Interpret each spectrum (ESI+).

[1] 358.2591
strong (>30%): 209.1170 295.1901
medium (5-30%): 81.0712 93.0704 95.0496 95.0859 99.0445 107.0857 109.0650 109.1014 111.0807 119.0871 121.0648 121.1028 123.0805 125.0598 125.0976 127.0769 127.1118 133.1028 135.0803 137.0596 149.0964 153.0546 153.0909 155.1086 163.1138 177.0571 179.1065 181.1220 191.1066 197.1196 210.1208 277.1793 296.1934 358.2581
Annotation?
Tentative composition C19H36NO5+. This scan alone may not settle the call. RT = 207 s

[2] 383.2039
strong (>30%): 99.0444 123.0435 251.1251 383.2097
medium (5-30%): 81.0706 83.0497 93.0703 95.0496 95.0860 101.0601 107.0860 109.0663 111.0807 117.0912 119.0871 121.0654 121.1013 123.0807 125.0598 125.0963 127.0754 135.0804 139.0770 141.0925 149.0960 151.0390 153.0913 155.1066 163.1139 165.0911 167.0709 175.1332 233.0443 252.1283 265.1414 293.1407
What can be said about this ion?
Candidate ion formulas, none certain: C18H32NaO7+ 0.17. Small ions: 167.0709 C9H11O3+, 127.0754 C7H11O2+, 125.0598 C7H9O2+, 121.0654 C8H9O+, 117.0912 C6H13O2+, 111.0807 C7H11O+, 107.0860 C8H11+, 101.0601 C5H9O2+, 99.0444 C5H7O2+, 95.0860 C7H11+, 95.0496 C6H7O+, 93.0703 C7H9+, 83.0497 C5H7O+, 81.0706 C6H9+. RT = 195 s

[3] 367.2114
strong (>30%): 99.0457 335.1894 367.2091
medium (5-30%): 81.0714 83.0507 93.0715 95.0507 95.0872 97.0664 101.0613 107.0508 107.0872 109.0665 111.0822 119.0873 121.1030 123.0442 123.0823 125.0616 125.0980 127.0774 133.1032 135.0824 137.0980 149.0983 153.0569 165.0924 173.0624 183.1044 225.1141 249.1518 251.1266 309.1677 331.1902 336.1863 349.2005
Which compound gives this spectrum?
Mass differences fit H2O to 349.2005, 2 H2O to 331.1902. Small ions: 123.0442 C7H7O2+. RT = 195 s

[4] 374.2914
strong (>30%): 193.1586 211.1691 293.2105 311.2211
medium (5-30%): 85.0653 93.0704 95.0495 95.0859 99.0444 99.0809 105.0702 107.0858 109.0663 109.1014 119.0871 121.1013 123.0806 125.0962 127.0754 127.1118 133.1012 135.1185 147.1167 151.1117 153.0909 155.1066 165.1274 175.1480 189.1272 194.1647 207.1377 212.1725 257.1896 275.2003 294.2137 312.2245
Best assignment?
Tentative composition C20H40NO5+. This scan alone may not settle the call. Estimated probability 0.82. RT = 198 s.
Annotated peaks: 311.2211 C18H31O4+ (C2H9NO lost) | 293.2105 C18H29O3+ (C2H11NO2 lost) | 275.2003 C18H27O2+ (C2H13NO3 lost) | 257.1896 C18H25O+ (C2H15NO4 lost) | 211.1691 C13H23O2+ (C7H17NO3 lost) | 193.1586 C13H21O+ (C7H19NO4 lost) | 189.1272 C13H17O+ (C7H23NO4 lost) | 175.1480 C13H19+ (C7H21NO5 lost) | 165.1274 C11H17O+ | 155.1066 C9H15O2+ | 153.0909 C9H13O2+ | 151.1117 C10H15O+ | 147.1167 C11H15+ | 133.1012 C10H13+ | 127.1118 C8H15O+ | 127.0754 C7H11O2+ | 109.1014 C8H13+ | 107.0858 C8H11+ | 105.0702 C8H9+ | 99.0809 C6H11O+ | 99.0444 C5H7O2+ | 95.0859 C7H11+ | 95.0495 C6H7O+ | 93.0704 C7H9+ | 85.0653 C5H9O+

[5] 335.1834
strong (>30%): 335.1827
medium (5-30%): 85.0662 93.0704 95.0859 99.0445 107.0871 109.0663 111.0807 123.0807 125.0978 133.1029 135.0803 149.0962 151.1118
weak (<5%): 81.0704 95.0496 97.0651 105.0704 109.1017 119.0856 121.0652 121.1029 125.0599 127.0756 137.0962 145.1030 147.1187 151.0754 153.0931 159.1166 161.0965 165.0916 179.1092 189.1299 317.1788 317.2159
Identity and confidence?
C17H28NaO5+; most likely C17H28O5 as [M+Na]+. No structure assigned. This scan alone may not settle the call. Estimated probability 0.75. RT = 202 s.
Annotated peaks: 335.1827 C17H28NaO5+ (precursor) | 165.0916 C10H13O2+ (C7H15NaO3 lost) | 161.0965 C11H13O+ (C6H15NaO4 lost) | 159.1166 C12H15+ (C5H13NaO5 lost) | 151.1118 C10H15O+ (C7H13NaO4 lost) | 151.0754 C9H11O2+ (C8H17NaO3 lost) | 149.0962 C10H13O+ (C7H15NaO4 lost) | 137.0962 C9H13O+ (C8H15NaO4 lost) | 127.0756 C7H11O2+ | 125.0599 C7H9O2+ | 121.0652 C8H9O+ | 119.0856 C9H11+ | 111.0807 C7H11O+ | 109.1017 C8H13+ | 105.0704 C8H9+ | 99.0445 C5H7O2+ | 97.0651 C6H9O+ | 95.0859 C7H11+ | 95.0496 C6H7O+ | 93.0704 C7H9+ | 81.0704 C6H9+

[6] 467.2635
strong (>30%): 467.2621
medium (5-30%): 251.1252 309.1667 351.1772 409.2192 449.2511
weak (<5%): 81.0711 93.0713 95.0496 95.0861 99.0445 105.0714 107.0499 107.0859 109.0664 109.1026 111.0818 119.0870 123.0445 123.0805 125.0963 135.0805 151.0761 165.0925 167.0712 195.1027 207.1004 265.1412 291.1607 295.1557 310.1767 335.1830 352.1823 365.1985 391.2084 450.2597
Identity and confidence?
Tentative composition C23H40NaO8+. This scan alone may not settle the call. Estimated probability 0.71. RT = 196 s.
Annotated peaks: 467.2621 C23H40NaO8+ (precursor) | 450.2597 C23H39NaO7+• | 449.2511 C23H38NaO7+ (H2O lost) | 409.2192 C20H34NaO7+ (C3H6O lost) | 391.2084 C20H32NaO6+ (C3H8O2 lost) | 351.1772 C17H28NaO6+ (C6H12O2 lost) | 335.1830 C17H28NaO5+ (C6H12O3 lost) | 309.1667 C15H26NaO5+ (C8H14O3 lost) | 295.1557 C16H23O5+ (C7H17NaO3 lost) | 265.1412 C13H22NaO4+ | 251.1252 C12H20NaO4+ | 195.1027 C11H15O3+ | 167.0712 C9H11O3+ | 151.0761 C9H11O2+ | 123.0445 C7H7O2+ | 107.0859 C8H11+ | 107.0499 C7H7O+ | 99.0445 C5H7O2+ | 95.0861 C7H11+ | 95.0496 C6H7O+

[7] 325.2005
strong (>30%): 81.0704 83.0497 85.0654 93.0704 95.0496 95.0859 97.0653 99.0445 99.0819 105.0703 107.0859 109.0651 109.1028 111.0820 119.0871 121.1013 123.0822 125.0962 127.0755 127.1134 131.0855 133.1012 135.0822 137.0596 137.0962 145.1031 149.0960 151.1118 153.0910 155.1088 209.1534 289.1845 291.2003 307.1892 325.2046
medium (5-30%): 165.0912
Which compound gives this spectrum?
C18H29O5+; most likely C18H28O5 as [M+H]+. No structure assigned. Estimated probability 0.87. RT = 203 s.
Annotated peaks: 325.2046 C18H29O5+ (precursor) | 307.1892 C18H27O4+ (H2O lost) | 209.1534 C13H21O2+ (C5H8O3 lost) | 165.0912 C10H13O2+ (C8H16O3 lost) | 153.0910 C9H13O2+ (C9H16O3 lost) | 151.1118 C10H15O+ (C8H14O4 lost) | 149.0960 C10H13O+ (C8H16O4 lost) | 137.0962 C9H13O+ (C9H16O4 lost) | 137.0596 C8H9O2+ (C10H20O3 lost) | 133.1012 C10H13+ (C8H16O5 lost) | 131.0855 C10H11+ (C8H18O5 lost) | 127.0755 C7H11O2+ (C11H18O3 lost) | 109.0651 C7H9O+ | 107.0859 C8H11+ | 105.0703 C8H9+ | 99.0445 C5H7O2+ | 97.0653 C6H9O+ | 95.0859 C7H11+ | 95.0496 C6H7O+ | 93.0704 C7H9+ | 85.0654 C5H9O+ | 83.0497 C5H7O+ | 81.0704 C6H9+

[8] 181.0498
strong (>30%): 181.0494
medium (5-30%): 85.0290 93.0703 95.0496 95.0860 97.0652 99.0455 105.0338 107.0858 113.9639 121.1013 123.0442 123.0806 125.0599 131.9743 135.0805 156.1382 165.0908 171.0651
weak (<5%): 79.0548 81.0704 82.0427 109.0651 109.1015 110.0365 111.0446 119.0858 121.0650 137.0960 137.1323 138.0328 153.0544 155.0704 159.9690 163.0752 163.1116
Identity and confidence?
Composition C9H9O4+; not identified further. RT = 193 s

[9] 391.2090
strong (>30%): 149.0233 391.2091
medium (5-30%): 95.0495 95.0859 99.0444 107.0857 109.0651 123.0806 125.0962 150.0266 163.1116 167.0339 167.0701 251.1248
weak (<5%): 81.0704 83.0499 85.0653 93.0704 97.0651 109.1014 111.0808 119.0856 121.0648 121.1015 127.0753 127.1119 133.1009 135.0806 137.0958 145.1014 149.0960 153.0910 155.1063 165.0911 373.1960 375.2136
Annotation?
Small ions: 109.0651 C7H9O+, 107.0857 C8H11+, 99.0444 C5H7O2+, 95.0859 C7H11+, 95.0495 C6H7O+. RT = 207 s

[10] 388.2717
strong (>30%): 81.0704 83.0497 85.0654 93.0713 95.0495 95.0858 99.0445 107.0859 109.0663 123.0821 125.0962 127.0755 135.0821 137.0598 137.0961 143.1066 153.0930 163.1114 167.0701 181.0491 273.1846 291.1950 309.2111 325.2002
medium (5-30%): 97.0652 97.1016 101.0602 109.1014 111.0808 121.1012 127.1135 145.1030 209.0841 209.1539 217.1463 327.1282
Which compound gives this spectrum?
Small ions: 137.0961 C9H13O+, 127.0755 C7H11O2+, 111.0808 C7H11O+, 109.1014 C8H13+, 107.0859 C8H11+, 101.0602 C5H9O2+, 99.0445 C5H7O2+, 97.1016 C7H13+, 97.0652 C6H9O+, 95.0858 C7H11+, 95.0495 C6H7O+, 85.0654 C5H9O+, 83.0497 C5H7O+, 81.0704 C6H9+. RT = 200 s

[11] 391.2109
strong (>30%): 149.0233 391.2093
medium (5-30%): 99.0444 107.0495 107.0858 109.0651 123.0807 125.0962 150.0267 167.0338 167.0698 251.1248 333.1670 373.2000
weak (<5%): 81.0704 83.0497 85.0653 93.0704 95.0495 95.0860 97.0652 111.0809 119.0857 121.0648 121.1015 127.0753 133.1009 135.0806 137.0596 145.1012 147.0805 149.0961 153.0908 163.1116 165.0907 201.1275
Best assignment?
Tentative composition C20H32NaO6+. Estimated probability 0.67. RT = 197 s.
Annotated peaks: 391.2093 C20H32NaO6+ (precursor) | 373.2000 C20H30NaO5+ (H2O lost) | 333.1670 C17H26NaO5+ (C3H6O lost) | 251.1248 C12H20NaO4+ (C8H12O2 lost) | 201.1275 C14H17O+ (C6H15NaO5 lost) | 167.0698 C9H11O3+ | 167.0338 C8H7O4+ | 165.0907 C10H13O2+ | 163.1116 C11H15O+ | 153.0908 C9H13O2+ | 149.0961 C10H13O+ | 149.0233 C8H5O3+ | 147.0805 C10H11O+ | 145.1012 C11H13+ | 137.0596 C8H9O2+ | 133.1009 C10H13+ | 127.0753 C7H11O2+ | 121.0648 C8H9O+ | 119.0857 C9H11+ | 111.0809 C7H11O+ | 109.0651 C7H9O+ | 107.0858 C8H11+ | 107.0495 C7H7O+ | 99.0444 C5H7O2+ | 97.0652 C6H9O+ | 95.0860 C7H11+ | 95.0495 C6H7O+ | 93.0704 C7H9+ | 85.0653 C5H9O+ | 83.0497 C5H7O+ | 81.0704 C6H9+

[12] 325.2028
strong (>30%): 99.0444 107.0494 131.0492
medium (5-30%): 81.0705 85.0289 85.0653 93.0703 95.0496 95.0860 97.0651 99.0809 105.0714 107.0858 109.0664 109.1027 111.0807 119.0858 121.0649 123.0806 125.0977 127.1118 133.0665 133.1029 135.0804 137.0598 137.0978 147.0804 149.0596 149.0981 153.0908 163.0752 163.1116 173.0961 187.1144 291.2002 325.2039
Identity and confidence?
C18H29O5+; most likely C18H28O5 as [M+H]+. No structure assigned. This scan alone may not settle the call. Estimated probability 0.75. RT = 197 s.
Annotated peaks: 325.2039 C18H29O5+ (precursor) | 173.0961 C12H13O+ (C6H16O4 lost) | 163.1116 C11H15O+ (C7H14O4 lost) | 163.0752 C10H11O2+ (C8H18O3 lost) | 153.0908 C9H13O2+ (C9H16O3 lost) | 149.0596 C9H9O2+ (C9H20O3 lost) | 147.0804 C10H11O+ (C8H18O4 lost) | 137.0598 C8H9O2+ (C10H20O3 lost) | 131.0492 C9H7O+ (C9H22O4 lost) | 127.1118 C8H15O+ (C10H14O4 lost) | 121.0649 C8H9O+ | 119.0858 C9H11+ | 111.0807 C7H11O+ | 107.0858 C8H11+ | 107.0494 C7H7O+ | 99.0809 C6H11O+ | 99.0444 C5H7O2+ | 97.0651 C6H9O+ | 95.0860 C7H11+ | 95.0496 C6H7O+ | 93.0703 C7H9+ | 85.0653 C5H9O+ | 85.0289 C4H5O2+ | 81.0705 C6H9+

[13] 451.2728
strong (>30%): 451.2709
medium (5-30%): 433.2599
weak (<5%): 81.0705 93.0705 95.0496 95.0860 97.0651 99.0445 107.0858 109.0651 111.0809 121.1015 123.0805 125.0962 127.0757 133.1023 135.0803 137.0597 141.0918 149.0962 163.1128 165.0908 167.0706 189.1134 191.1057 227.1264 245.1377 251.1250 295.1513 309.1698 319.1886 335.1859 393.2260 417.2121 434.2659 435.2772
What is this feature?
Small ions: 149.0962 C10H13O+, 141.0918 C8H13O2+, 127.0757 C7H11O2+, 111.0809 C7H11O+, 109.0651 C7H9O+, 107.0858 C8H11+, 99.0445 C5H7O2+, 97.0651 C6H9O+, 95.0860 C7H11+, 95.0496 C6H7O+, 93.0705 C7H9+, 81.0705 C6H9+. RT = 199 s

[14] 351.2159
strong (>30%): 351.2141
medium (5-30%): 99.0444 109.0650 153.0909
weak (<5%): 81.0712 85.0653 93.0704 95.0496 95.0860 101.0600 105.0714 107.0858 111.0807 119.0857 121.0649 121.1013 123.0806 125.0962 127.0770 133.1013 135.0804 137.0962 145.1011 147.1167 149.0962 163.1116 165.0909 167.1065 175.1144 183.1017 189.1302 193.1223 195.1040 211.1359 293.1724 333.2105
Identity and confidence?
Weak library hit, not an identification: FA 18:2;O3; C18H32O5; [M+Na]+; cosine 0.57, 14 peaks. Candidate ion formulas, none certain: C20H31O5+ 0.51. Under C20H31O5+: fragment formulas: 193.1223 C12H17O2+, 183.1017 C10H15O3+, 167.1065 C10H15O2+, 165.0909 C10H13O2+, 163.1116 C11H15O+, 153.0909 C9H13O2+, 149.0962 C10H13O+, 147.1167 C11H15+, 145.1011 C11H13+, 137.0962 C9H13O+, 133.1013 C10H13+, 121.0649 C8H9O+, 119.0857 C9H11+, 111.0807 C7H11O+, 109.0650 C7H9O+, 107.0858 C8H11+, 101.0600 C5H9O2+, 99.0444 C5H7O2+, 95.0860 C7H11+, 95.0496 C6H7O+, 93.0704 C7H9+, 85.0653 C5H9O+. RT = 194 s

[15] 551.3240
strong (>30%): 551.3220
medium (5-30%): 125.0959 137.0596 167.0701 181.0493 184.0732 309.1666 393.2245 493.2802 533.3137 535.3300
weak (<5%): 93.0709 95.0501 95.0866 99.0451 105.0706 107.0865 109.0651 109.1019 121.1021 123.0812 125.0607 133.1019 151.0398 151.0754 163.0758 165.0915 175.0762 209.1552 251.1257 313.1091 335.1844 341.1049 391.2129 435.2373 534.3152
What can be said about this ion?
Mass differences fit H2O to 533.3137. Small ions: 133.1019 C10H13+, 109.1019 C8H13+, 109.0651 C7H9O+, 105.0706 C8H9+. RT = 206 s

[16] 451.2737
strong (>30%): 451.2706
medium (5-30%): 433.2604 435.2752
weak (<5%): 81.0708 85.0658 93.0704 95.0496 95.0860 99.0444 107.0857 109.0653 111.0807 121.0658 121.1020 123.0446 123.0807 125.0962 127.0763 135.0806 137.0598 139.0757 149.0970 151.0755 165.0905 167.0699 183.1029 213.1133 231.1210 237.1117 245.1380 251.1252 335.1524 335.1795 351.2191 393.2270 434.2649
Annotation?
Small ions: 149.0970 C10H13O+, 123.0446 C7H7O2+, 111.0807 C7H11O+, 109.0653 C7H9O+, 107.0857 C8H11+, 99.0444 C5H7O2+, 95.0860 C7H11+, 95.0496 C6H7O+, 93.0704 C7H9+. RT = 193 s

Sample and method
Listed for the study as a whole: Homo sapiens, environmental samples
Mass spectrometer: Orbitrap (Q-Exactive)
Preparation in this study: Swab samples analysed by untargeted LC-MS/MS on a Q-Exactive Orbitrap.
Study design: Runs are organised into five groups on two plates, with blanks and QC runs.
Material: swab
